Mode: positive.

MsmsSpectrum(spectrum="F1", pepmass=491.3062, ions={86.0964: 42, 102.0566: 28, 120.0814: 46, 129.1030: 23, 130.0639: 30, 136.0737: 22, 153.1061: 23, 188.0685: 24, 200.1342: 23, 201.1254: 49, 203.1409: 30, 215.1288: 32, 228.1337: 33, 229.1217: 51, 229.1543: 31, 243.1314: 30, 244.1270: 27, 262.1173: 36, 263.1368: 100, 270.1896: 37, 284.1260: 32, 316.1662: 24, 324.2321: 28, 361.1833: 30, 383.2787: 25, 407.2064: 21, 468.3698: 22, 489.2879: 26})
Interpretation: Small ions: 130.0639 C9H8N+, 86.0964 C5H12N+. Elutes at 230 s.

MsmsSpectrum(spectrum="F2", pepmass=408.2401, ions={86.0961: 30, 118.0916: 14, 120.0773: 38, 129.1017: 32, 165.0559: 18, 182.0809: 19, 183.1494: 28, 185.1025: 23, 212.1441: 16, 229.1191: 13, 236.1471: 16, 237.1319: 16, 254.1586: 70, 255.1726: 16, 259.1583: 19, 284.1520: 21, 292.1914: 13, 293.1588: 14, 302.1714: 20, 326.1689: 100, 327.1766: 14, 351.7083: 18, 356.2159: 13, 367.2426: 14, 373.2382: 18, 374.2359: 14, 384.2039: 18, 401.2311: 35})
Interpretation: Small ions: 86.0961 C5H12N+. Elutes at 233 s.

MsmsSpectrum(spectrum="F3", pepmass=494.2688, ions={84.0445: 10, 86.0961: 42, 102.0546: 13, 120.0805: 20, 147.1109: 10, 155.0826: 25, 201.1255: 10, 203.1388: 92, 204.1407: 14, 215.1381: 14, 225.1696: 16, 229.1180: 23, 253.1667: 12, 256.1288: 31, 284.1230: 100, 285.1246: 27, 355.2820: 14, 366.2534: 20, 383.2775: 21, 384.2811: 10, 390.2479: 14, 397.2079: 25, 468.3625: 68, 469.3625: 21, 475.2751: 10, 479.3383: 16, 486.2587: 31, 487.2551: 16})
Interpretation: Small ions: 120.0805 C8H10N+, 102.0546 C4H8NO2+, 86.0961 C5H12N+, 84.0445 C4H6NO+. Elutes at 243 s.

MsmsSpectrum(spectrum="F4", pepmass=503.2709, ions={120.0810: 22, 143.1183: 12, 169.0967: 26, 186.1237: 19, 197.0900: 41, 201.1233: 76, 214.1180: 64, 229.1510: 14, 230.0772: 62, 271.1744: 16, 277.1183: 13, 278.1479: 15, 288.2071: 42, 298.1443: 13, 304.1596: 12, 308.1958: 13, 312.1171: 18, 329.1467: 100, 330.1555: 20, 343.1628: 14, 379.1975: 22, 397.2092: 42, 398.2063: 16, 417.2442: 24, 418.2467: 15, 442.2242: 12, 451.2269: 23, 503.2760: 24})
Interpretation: Small ions: 169.0967 C8H13N2O2+, 143.1183 C7H15N2O+, 120.0810 C8H10N+. Elutes at 240 s.

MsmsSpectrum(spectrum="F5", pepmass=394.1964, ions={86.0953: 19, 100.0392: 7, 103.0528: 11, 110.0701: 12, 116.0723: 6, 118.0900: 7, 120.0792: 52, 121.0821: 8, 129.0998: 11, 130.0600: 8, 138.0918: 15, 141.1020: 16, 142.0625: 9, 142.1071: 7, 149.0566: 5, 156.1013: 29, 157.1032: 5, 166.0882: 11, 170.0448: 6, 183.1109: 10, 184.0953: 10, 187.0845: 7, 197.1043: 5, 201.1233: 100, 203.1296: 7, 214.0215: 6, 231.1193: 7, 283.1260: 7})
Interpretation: [M+H]+ of C19H27N3O6; a weak lead is Asp-Leu-Phe, CC(C)CC(NC(=O)C(N)CC(=O)O)C(=O)NC(Cc1ccccc1)C(=O)O or something close to it. Confidence 0.52. Elutes at 229 s.
Annotated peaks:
m/z 86.0953 C5H12N+
m/z 100.0392 C4H6NO2+
m/z 110.0701 C5H8N3+
m/z 130.0600 C4H8N3O2+
m/z 138.0918 C8H12NO+
m/z 141.1020 C7H13N2O+
m/z 156.1013 C8H14NO2+
m/z 170.0448 C7H8NO4+
m/z 184.0953 C9H14NO3+
m/z 201.1233 C9H17N2O3+
Possible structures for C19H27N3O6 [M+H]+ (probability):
Asp-Leu-Phe, CC(C)CC(NC(=O)C(N)CC(=O)O)C(=O)NC(Cc1ccccc1)C(=O)O, p=23%
Asp-Ile-Phe, CCC(C)C(NC(=O)C(N)CC(=O)O)C(=O)NC(Cc1ccccc1)C(=O)O, p=9%
other, p=68%

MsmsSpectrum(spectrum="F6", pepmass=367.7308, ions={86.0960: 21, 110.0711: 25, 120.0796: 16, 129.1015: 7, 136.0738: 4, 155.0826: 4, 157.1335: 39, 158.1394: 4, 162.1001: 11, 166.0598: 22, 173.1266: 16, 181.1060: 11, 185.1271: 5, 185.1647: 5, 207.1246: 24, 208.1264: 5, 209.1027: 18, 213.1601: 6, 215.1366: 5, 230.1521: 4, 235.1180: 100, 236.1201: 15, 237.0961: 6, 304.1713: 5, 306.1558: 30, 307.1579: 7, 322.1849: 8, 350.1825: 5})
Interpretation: Small ions: 157.1335 C8H17N2O+, 120.0796 C8H10N+, 86.0960 C5H12N+. Elutes at 225 s.

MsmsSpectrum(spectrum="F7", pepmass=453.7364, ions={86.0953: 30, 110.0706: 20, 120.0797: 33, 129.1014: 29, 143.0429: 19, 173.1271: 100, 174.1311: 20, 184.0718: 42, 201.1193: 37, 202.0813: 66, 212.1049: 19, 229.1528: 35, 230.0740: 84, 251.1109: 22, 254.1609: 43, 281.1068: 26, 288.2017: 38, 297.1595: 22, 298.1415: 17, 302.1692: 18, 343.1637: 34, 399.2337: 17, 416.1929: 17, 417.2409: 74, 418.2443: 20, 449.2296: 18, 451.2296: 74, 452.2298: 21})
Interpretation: Small ions: 120.0797 C8H10N+, 110.0706 C5H8N3+. Elutes at 229 s.

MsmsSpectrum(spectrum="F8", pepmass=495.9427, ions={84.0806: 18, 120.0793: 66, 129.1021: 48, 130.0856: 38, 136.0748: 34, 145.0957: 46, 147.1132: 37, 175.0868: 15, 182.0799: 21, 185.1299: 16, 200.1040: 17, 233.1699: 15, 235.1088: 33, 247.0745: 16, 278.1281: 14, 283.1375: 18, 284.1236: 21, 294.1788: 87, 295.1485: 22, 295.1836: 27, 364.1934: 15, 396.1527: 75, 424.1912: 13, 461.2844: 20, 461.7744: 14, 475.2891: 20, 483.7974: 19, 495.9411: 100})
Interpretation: Small ions: 129.1021 C6H13N2O+, 84.0806 C5H10N+. Elutes at 241 s.

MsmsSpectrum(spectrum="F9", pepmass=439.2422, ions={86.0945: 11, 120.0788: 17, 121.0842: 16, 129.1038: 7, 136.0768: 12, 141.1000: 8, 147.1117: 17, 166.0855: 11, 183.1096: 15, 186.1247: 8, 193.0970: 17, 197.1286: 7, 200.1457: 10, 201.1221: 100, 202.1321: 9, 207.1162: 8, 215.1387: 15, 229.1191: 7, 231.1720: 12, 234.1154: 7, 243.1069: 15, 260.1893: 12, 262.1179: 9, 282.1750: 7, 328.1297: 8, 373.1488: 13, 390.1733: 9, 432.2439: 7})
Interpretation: Ion formula probably C22H35N2O7+. This scan alone may not settle the call. Confidence 0.76. Elutes at 231 s.
Annotated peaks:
m/z 147.1117 C6H15N2O2+
m/z 166.0855 C9H12NO2+
m/z 193.0970 C10H13N2O2+
m/z 197.1286 C10H17N2O2+
m/z 201.1221 C9H17N2O3+
m/z 207.1162 C16H15+
m/z 215.1387 C10H19N2O3+

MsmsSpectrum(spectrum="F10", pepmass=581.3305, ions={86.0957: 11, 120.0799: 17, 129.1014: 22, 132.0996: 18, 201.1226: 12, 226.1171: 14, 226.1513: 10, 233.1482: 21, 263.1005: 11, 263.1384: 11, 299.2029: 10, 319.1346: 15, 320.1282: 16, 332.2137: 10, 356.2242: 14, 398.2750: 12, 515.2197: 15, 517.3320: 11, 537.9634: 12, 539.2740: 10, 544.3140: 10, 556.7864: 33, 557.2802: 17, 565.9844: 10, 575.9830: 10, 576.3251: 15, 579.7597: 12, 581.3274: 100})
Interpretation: Small ions: 120.0799 C8H10N+, 86.0957 C5H12N+. Elutes at 243 s.

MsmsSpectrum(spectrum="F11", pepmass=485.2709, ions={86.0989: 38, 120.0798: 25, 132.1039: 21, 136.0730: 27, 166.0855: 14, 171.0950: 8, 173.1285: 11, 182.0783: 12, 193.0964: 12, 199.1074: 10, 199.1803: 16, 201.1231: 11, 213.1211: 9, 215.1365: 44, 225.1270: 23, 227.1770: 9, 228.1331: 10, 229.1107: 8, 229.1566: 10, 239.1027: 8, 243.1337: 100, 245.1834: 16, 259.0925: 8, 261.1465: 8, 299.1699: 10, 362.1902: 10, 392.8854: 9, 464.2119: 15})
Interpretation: Small ions: 120.0798 C8H10N+. Elutes at 237 s.

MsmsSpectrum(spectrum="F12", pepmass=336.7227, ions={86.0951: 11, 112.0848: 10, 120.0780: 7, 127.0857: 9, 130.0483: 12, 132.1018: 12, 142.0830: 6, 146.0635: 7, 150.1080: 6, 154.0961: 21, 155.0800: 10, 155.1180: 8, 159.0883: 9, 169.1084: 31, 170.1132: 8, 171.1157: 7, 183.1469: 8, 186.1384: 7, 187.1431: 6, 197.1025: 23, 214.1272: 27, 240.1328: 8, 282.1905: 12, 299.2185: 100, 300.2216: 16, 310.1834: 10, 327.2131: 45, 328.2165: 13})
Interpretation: Small ions: 132.1018 C6H14NO2+. Elutes at 235 s.

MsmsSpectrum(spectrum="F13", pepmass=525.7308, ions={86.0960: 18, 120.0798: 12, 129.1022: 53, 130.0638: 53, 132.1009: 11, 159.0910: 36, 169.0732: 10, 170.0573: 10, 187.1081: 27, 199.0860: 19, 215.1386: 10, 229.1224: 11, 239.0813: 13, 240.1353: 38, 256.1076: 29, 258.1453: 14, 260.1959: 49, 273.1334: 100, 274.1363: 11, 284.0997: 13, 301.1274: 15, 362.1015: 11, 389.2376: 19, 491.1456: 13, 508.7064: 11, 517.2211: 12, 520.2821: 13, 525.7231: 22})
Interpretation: Small ions: 159.0910 C10H11N2+, 129.1022 C6H13N2O+, 120.0798 C8H10N+, 86.0960 C5H12N+. Elutes at 228 s.

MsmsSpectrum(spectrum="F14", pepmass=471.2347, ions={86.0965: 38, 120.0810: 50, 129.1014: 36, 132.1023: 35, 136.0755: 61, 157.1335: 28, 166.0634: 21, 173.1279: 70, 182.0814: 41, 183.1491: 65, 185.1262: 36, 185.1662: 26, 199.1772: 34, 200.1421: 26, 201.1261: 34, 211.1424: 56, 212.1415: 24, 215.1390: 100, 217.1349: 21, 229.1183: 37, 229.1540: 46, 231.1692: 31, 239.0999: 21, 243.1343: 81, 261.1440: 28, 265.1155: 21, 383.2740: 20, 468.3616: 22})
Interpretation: Small ions: 157.1335 C8H17N2O+, 136.0755 C8H10NO+, 132.1023 C6H14NO2+, 120.0810 C8H10N+, 86.0965 C5H12N+. Elutes at 227 s.

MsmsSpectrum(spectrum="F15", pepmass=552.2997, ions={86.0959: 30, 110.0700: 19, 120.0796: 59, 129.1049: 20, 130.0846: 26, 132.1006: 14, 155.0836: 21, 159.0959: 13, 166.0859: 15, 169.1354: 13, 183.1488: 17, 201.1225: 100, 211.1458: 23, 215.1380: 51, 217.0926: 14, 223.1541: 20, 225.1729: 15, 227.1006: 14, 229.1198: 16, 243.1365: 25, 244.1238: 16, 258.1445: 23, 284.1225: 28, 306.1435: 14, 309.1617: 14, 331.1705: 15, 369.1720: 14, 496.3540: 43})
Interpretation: Ion formula probably C26H42N5O8+. This scan alone may not settle the call. Confidence 0.65. Elutes at 223 s.
Annotated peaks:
m/z 86.0959 C5H12N+
m/z 110.0700 C5H8N3+
m/z 120.0796 C8H10N+
m/z 166.0859 C9H12NO2+
m/z 183.1488 C10H19N2O+
m/z 201.1225 C9H17N2O3+
m/z 215.1380 C10H19N2O3+
m/z 217.0926 C7H13N4O4+
m/z 227.1006 C8H13N5O3+•
m/z 229.1198 C13H15N3O+•
m/z 243.1365 C16H19O2+
m/z 244.1238 C5H18N5O6+
m/z 258.1445 C11H20N3O4+
m/z 284.1225 C12H18N3O5+
m/z 306.1435 C15H20N3O4+

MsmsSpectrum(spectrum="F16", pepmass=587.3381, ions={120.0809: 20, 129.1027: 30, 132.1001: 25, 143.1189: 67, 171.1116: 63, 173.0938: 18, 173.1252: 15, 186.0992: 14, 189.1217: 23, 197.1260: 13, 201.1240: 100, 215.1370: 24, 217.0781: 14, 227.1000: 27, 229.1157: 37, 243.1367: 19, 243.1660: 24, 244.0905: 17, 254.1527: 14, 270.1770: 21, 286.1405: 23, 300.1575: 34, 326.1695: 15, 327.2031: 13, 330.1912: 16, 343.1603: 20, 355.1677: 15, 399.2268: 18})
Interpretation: Ion formula probably C26H47N6O9+. Confidence 0.59. Elutes at 225 s.
Annotated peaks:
m/z 120.0809 C8H10N+
m/z 129.1027 C6H13N2O+
m/z 171.1116 C8H15N2O2+
m/z 173.0938 C10H11N3+•
m/z 197.1260 C8H15N5O+•
m/z 229.1157 C8H15N5O3+•
m/z 243.1367 C16H19O2+
m/z 254.1527 C17H20NO+
m/z 270.1770 C8H24N5O5+
m/z 326.1695 C15H24N3O5+
m/z 330.1912 C16H28NO6+
m/z 343.1603 C14H23N4O6+
m/z 399.2268 C23H31N2O4+
Possible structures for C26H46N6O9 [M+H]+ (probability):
CCC(C)C(NC(=O)C(CC(=O)O)NC(=O)C(CC(C)C)NC(=O)CN)C(=O)NC(CC(C)C)C(=O)NCC(=O)O (in silico), p=5%
CCC(C)C(N)C(=O)NC(CC(C)C)C(=O)NC(C(=O)NC(C)C(=O)NCC(=O)NC(CC(=O)O)C(=O)O)C(C)C, p=3%
CC(C)CC(NC(=O)CNC(=O)C(CC(=O)O)NC(=O)C(CC(C)C)NC(=O)C(NC(=O)C(C)N)C(C)C)C(=O)O (in silico), p=3%
other, p=89%

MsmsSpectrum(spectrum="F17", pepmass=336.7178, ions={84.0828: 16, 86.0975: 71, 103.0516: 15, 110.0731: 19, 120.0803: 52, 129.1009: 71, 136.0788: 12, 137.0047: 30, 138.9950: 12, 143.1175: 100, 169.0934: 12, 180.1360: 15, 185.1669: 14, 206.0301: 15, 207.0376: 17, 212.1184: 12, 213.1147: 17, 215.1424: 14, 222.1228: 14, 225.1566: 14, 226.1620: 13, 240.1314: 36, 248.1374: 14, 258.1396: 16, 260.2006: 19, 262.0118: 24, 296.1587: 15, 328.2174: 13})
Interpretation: Small ions: 120.0803 C8H10N+. Elutes at 224 s.

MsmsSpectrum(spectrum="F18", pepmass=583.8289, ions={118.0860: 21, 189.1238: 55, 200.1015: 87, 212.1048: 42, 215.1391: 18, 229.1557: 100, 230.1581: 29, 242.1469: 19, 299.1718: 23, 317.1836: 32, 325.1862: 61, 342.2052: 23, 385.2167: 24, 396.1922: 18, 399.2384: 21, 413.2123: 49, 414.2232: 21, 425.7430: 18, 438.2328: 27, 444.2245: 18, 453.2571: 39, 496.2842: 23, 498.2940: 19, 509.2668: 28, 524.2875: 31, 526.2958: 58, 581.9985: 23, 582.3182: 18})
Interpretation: Small ions: 118.0860 C5H12NO2+. Elutes at 238 s.

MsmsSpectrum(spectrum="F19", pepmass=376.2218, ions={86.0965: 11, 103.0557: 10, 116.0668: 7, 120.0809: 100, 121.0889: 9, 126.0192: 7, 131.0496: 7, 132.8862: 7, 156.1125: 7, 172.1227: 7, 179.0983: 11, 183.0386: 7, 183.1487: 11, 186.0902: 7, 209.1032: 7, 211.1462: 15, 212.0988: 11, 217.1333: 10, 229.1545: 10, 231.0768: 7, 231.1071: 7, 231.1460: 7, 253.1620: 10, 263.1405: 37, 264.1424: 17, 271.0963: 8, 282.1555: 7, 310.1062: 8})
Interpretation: Ion C20H30N3O4+, likely [M+H]+ of C20H29N3O4; structure open. Confidence 0.73. Elutes at 228 s.
Annotated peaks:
m/z 86.0965 C5H12N+
m/z 120.0809 C8H10N+
m/z 131.0496 C9H7O+
m/z 156.1125 C7H14N3O+
m/z 183.0386 C7H7N2O4+
m/z 183.1487 C10H19N2O+
m/z 186.0902 C12H12NO+
m/z 217.1333 C13H17N2O+
m/z 229.1545 C11H21N2O3+
m/z 231.0768 C12H11N2O3+
m/z 263.1405 C17H17N3+•
Possible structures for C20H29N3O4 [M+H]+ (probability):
Phe-Pro-Ile, CCC(C)C(NC(=O)C1CCCN1C(=O)C(N)Cc1ccccc1)C(=O)O, p=7%
Leu-Phe-Pro, CC(C)CC(N)C(=O)NC(Cc1ccccc1)C(=O)N1CCCC1C(=O)O, p=6%
Ile-Phe-Pro, CCC(C)C(N)C(=O)NC(Cc1ccccc1)C(=O)N1CCCC1C(=O)O, p=3%
other, p=84%

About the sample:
Species: Homo sapiens
Mass spectrometer: maXis
Material: sputum
Clinical group: cystic fibrosis
Method: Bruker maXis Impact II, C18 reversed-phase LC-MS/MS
Extract: ethyl acetate and methanol
Study: Longitudinal CF Sputum Samples
